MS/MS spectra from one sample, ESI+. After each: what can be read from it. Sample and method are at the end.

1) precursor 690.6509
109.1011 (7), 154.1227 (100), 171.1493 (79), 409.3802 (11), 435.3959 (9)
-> Fragments with one fitting formula: 171.1493 C9H19N2O+, 154.1227 C9H16NO+, 109.1011 C8H13+. Ranked ion formulas (unconfirmed): C43H84N3O3+ 0.59. If right, neutral C43H83N3O3, [M+H]+. Retention 447 s.

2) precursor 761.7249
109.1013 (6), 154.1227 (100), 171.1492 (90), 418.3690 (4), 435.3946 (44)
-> Fragments with one fitting formula: 171.1492 C9H19N2O+, 154.1227 C9H16NO+, 109.1013 C8H13+. Retention 484 s.

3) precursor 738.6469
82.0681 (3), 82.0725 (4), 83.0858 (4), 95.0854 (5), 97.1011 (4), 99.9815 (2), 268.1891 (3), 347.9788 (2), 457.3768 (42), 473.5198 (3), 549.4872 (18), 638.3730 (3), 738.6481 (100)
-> Fragments with one fitting formula: 97.1011 C7H13+, 95.0854 C7H11+, 83.0858 C6H11+. Retention 486 s.

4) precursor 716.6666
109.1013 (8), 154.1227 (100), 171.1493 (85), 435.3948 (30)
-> Fragments with one fitting formula: 171.1493 C9H19N2O+, 154.1227 C9H16NO+, 109.1013 C8H13+. Ranked ion formulas (unconfirmed): C45H86N3O3+ 0.39. Retention 480 s.

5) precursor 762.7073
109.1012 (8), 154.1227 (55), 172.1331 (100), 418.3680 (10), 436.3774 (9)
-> Fragments with one fitting formula: 172.1331 C9H18NO2+, 154.1227 C9H16NO+, 109.1012 C8H13+. Retention 377 s.

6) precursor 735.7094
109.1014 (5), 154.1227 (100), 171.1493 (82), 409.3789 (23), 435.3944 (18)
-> Fragments with one fitting formula: 171.1493 C9H19N2O+, 154.1227 C9H16NO+, 109.1014 C8H13+. Ranked ion formulas (unconfirmed): C45H91N4O3+ 0.13. Retention 447 s.

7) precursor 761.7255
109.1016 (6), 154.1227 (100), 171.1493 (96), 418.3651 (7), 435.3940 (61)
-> Fragments with one fitting formula: 171.1493 C9H19N2O+, 154.1227 C9H16NO+, 109.1016 C8H13+. Retention 449 s.

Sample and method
Instrument: Q Exactive
Study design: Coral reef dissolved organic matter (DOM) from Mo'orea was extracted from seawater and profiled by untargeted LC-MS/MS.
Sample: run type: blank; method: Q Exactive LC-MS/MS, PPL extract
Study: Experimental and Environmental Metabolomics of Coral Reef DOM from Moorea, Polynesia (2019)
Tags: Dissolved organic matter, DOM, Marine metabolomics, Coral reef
